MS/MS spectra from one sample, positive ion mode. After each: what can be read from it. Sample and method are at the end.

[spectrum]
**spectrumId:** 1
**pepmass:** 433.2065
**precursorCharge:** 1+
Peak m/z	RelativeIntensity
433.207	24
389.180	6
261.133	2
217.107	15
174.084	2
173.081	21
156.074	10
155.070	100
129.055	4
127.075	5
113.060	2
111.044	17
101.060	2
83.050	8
Tentatively 1,4,7,14,17,20-hexaoxacyclohexacosane-8,13,21,26-tetrone, O=C1CCCCC(=O)OCCOCCOC(=O)CCCCC(=O)OCCOCCO1 (C20H32O10, [M+H]+). Class: Carboxylic acids and derivatives. RT 646 s.
Possible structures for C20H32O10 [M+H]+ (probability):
  1,4,7,14,17,20-hexaoxacyclohexacosane-8,13,21,26-tetrone, O=C1CCCCC(=O)OCCOCCOC(=O)CCCCC(=O)OCCOCCO1 67%
  other 33%
Peak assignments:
  m/z 83.050 C5H7O+
  m/z 111.044 C6H7O2+
  m/z 127.075 C7H11O2+
  m/z 217.107 C10H17O5+
  m/z 389.180 C18H29O9+
  m/z 433.207 precursor

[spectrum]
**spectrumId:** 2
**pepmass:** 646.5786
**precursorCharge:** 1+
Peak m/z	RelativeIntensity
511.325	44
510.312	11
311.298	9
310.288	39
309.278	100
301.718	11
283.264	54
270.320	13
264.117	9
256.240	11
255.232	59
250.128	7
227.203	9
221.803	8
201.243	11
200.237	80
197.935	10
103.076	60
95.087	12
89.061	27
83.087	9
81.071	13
Likely inorganic or metal-containing ion. A better scan would help confirm this. RT 647 s.

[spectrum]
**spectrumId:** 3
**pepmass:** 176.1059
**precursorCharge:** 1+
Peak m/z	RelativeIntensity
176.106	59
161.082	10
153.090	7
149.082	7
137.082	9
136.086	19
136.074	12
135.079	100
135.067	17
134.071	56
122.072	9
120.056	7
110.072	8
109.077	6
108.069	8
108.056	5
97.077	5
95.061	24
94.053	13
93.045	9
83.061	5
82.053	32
Tentative composition C11H14NO+. A better scan would help confirm this. RT 646 s.
Peak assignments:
  m/z 135.079 C9H11O+
  m/z 176.106 precursor

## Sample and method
Source: Homo sapiens
MS platform: Q Exactive
Study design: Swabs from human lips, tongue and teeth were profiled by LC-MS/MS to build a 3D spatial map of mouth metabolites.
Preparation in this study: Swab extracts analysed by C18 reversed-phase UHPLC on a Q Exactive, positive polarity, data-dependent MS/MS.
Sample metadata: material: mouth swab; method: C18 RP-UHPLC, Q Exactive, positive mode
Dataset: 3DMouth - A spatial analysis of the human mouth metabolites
